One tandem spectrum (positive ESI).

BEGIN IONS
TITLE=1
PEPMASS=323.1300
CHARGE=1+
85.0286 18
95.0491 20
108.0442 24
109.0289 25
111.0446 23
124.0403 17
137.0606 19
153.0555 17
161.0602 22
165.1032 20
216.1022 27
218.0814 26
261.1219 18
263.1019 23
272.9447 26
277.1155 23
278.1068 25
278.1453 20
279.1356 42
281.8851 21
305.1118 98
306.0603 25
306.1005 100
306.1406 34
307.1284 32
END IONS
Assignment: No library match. No confident formula. Fragments with one fitting formula: 153.0555 C8H9O3+, 137.0606 C8H9O2+, 124.0403 C6H6NO2+, 111.0446 C6H7O2+, 109.0289 C6H5O2+, 85.0286 C4H5O2+. Retention 1.0 min.

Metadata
Source given for the study: environmental samples
Instrument: Q Exactive
Preparation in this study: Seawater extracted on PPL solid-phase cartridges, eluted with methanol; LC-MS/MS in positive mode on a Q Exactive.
Sample metadata: extract: PPL solid-phase extraction; method: positive mode; material: seawater dissolved organic matter
Title: Marine DOM Hawaii K-Bay Survey
Keywords: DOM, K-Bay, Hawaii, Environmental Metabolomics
